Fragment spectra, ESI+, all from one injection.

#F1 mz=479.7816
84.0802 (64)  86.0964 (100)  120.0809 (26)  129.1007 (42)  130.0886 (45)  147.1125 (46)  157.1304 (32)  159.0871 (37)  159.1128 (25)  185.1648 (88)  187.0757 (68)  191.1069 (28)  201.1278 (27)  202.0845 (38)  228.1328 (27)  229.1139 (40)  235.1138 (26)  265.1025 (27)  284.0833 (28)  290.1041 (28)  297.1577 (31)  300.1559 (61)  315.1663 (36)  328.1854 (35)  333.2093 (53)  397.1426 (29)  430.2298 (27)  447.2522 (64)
By mass alone: 159.1128 C7H15N2O2+, 147.1125 C6H15N2O2+, 120.0809 C8H10N+, 86.0964 C5H12N+, 84.0802 C5H10N+. Retention 3.1 min.

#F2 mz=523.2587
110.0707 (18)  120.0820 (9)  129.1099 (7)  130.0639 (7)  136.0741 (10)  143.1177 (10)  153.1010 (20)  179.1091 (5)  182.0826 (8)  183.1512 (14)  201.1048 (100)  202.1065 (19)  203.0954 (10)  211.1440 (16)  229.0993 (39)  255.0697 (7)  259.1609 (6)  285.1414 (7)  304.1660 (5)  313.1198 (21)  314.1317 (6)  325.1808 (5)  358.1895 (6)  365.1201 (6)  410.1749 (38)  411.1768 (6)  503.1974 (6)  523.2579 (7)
Ion formula probably C25H39N4O6S+. Retention 3.1 min.
Peak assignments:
  110.0707: C5H8N3+
  143.1177: C7H15N2O+
  201.1048: C9H17N2OS+
  203.0954: C7H15N4OS+
  211.1440: C11H19N2O2+
  285.1414: C17H21N2S+
  304.1660: C16H22N3O3+
  313.1198: C17H17N2O4+
  314.1317: C17H20N3OS+
  325.1808: C21H25O3+ (C4H14N4O3S lost)
  365.1201: C22H21O3S+ (C3H18N4O3 lost)
  410.1749: C19H28N3O5S+ (C6H11NO lost)
  523.2579: C25H39N4O6S+ precursor

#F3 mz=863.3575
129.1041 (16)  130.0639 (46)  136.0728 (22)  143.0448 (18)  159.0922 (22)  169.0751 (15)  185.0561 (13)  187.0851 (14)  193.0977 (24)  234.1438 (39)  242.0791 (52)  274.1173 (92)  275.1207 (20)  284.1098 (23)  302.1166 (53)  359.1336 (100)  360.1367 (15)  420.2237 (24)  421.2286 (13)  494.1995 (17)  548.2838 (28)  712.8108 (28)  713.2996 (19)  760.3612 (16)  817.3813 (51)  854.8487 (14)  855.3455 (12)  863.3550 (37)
By mass alone: 159.0922 C10H11N2+, 143.0448 C5H7N2O3+. Retention 3.3 min.

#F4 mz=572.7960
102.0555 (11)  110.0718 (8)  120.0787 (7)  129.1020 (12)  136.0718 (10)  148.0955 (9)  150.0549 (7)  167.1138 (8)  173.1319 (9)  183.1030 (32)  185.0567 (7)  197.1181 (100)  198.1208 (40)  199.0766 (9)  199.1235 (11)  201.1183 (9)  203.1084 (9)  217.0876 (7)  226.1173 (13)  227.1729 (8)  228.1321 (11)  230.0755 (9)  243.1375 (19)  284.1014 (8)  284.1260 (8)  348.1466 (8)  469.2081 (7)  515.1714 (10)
By mass alone: 173.1319 C13H17+, 102.0555 C4H8NO2+. Retention 3.4 min.

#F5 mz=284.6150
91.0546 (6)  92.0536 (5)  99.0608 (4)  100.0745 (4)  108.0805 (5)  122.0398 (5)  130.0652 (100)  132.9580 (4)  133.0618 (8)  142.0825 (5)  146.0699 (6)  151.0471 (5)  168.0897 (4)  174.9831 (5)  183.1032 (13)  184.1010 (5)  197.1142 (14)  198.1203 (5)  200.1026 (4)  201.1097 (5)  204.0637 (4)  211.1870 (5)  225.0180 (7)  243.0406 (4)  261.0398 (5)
No annotation. Retention 3.5 min.

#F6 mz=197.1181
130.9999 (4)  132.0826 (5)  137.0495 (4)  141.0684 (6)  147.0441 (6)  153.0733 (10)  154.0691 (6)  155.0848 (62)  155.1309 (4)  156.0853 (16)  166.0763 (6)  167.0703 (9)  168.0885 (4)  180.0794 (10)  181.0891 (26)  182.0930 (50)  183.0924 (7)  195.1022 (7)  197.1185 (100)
Ion formula probably C11H17O3+. Possibly formed in the source. Retention 3.6 min.

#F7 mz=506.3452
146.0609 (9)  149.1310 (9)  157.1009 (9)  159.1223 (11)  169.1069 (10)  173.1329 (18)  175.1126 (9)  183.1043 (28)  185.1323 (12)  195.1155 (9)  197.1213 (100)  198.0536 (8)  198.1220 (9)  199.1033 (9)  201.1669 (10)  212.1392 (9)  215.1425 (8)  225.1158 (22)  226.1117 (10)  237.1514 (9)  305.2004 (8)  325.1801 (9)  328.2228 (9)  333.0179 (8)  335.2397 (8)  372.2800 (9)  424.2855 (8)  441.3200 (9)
Ion formula probably C29H48NO6+. A better scan would help confirm this. Retention 4.6 min.

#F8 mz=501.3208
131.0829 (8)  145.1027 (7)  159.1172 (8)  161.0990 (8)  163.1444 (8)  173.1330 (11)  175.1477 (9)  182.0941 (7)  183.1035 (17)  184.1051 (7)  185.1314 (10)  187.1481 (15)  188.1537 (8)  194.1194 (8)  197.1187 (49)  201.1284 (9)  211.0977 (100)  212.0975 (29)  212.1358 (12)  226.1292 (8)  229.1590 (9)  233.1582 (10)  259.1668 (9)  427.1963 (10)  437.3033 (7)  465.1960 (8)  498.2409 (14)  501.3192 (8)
By mass alone: 173.1330 C13H17+, 163.1444 C7H19N2O2+, 159.1172 C12H15+. Retention 4.6 min.

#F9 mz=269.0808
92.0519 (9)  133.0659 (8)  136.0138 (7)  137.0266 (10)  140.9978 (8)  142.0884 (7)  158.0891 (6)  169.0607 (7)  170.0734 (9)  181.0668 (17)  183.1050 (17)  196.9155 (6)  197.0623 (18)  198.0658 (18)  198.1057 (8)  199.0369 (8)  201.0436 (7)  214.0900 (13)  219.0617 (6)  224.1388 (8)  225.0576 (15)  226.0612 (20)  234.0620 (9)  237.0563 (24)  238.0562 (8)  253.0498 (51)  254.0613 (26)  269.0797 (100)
Ion C16H13O4+, likely [M+H]+ of C16H12O4; structure open. Retention 4.8 min.

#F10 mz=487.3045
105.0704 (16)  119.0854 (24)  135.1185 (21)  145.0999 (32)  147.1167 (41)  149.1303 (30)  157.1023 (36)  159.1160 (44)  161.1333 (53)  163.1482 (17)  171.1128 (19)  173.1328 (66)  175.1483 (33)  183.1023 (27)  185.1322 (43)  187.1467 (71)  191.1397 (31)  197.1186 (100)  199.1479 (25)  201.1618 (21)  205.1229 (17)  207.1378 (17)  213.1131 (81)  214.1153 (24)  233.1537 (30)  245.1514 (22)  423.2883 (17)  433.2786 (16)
Ion formula probably C29H43O6+. Retention 5.1 min.
Peak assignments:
  105.0704: C8H9+
  119.0854: C9H11+
  147.1167: C11H15+
  159.1160: C12H15+
  161.1333: C12H17+
  163.1482: C12H19+
  173.1328: C13H17+
  175.1483: C13H19+
  183.1023: C10H15O3+
  185.1322: C14H17+
  199.1479: C15H19+
  205.1229: C13H17O2+
  207.1378: C13H19O2+
  213.1131: C11H17O4+
  233.1537: C15H21O2+
  423.2883: C28H39O3+ (CH2O2 + H2O lost)

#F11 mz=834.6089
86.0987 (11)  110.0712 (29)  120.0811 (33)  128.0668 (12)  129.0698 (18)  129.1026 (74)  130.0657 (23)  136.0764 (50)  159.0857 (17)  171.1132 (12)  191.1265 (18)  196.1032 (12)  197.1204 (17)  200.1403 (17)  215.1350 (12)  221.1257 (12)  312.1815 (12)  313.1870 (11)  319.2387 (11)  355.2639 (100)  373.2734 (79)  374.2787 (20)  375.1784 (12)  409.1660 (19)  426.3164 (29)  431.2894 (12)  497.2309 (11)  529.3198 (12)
Ion formula C48H84NO10+; adduct and structure open. A better scan would help confirm this. Retention 5.2 min.
Peak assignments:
  129.0698: C10H9+
  197.1204: C14H15N+•
  312.1815: C16H26NO5+
  313.1870: C13H29O8+
  355.2639: C24H35O2+
  373.2734: C24H37O3+
  409.1660: C24H25O6+
  426.3164: C31H40N+

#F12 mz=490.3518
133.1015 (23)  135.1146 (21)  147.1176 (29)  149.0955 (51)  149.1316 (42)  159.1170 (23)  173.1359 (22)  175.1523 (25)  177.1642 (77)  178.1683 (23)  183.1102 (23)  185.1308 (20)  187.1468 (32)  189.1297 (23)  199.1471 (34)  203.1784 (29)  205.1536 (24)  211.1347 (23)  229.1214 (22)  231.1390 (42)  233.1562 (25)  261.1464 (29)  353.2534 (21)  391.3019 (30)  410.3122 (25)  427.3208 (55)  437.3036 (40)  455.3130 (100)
Ion formula probably C29H48NO5+. Retention 5.6 min.

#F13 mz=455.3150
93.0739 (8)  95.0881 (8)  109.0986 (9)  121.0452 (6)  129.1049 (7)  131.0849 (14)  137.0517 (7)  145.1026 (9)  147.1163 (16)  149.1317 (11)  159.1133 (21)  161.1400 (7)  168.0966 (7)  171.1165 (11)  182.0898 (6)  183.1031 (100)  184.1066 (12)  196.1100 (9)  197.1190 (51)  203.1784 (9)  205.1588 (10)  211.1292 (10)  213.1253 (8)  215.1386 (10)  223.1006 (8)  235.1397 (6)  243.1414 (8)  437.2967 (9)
Ion formula probably C29H43O4+. Retention 5.6 min.

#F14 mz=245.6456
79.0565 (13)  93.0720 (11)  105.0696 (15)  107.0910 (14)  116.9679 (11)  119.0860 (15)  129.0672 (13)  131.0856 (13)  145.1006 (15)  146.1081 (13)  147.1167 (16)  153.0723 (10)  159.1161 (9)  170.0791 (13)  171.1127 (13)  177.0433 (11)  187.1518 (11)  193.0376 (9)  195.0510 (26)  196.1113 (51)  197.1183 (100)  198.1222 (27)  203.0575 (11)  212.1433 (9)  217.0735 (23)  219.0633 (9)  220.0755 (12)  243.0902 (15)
Not annotated. Retention 6.0 min.

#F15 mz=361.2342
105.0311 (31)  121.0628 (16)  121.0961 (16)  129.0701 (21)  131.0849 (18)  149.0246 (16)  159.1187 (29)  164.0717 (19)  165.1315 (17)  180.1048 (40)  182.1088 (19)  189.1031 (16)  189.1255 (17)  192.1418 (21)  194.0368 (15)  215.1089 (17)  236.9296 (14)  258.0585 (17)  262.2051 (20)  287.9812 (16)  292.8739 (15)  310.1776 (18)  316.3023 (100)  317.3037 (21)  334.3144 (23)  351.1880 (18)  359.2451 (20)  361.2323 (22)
By mass alone: 131.0849 C10H11+, 129.0701 C10H9+. Retention 6.2 min.

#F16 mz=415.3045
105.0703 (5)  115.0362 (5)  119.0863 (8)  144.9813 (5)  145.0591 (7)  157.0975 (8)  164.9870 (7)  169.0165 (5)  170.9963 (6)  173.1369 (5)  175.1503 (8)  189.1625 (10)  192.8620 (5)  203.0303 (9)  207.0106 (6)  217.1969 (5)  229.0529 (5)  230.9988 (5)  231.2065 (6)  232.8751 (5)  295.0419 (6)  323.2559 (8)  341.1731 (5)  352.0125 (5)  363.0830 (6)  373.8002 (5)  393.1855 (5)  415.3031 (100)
Ion formula probably C21H44NaO6+. A better scan would help confirm this. Retention 6.6 min.

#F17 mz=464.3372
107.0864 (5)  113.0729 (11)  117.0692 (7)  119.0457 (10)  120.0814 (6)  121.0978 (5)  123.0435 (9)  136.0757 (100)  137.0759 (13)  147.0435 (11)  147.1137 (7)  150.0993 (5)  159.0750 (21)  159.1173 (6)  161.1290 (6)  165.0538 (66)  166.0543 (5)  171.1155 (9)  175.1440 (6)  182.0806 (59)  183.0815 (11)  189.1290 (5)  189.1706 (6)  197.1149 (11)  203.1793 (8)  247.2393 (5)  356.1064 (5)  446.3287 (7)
Ion C27H46NO5+, likely [M+H]+ of C27H45NO5; structure open. A better scan would help confirm this. Retention 6.6 min.
Peak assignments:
  107.0864: C8H11+
  117.0692: C9H9+
  120.0814: C8H10N+
  123.0435: C7H7O2+
  136.0757: C8H10NO+
  147.0435: C9H7O2+
  159.1173: C12H15+
  165.0538: C9H9O3+
  182.0806: C9H12NO3+
  203.1793: C15H23+

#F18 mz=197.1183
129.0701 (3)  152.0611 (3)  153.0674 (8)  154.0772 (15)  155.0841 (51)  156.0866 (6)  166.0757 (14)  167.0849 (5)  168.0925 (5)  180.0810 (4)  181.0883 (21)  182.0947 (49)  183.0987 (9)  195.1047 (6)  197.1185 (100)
Mass differences fit CH5N to 166.0757. By mass alone: 129.0701 C10H9+. Retention 6.6 min.

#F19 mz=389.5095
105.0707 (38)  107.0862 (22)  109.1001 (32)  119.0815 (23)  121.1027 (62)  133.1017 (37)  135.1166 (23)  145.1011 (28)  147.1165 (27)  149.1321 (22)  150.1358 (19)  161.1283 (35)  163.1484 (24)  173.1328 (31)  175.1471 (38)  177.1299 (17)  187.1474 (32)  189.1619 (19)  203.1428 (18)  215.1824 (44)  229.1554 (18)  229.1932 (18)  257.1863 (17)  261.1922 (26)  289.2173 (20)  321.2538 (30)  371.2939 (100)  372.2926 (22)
By mass alone: 173.1328 C13H17+, 163.1484 C12H19+, 161.1283 C7H17N2O2+, 149.1321 C11H17+, 147.1165 C11H15+, 145.1011 C11H13+, 135.1166 C10H15+, 133.1017 C10H13+, 119.0815 C4H11N2O2+, 107.0862 C8H11+. Retention 6.8 min.

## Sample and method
Species: Mus musculus
Mass spectrometer: impact
Material: caecum tissue
Extract: methanol-water (1:1)
Method: C18 RP-UHPLC, Bruker Maxis Impact, positive ESI
Health: healthy
Dataset: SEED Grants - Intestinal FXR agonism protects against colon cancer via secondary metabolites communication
Tags: SEED Grants, Mouse, GNPS, Metabolomics
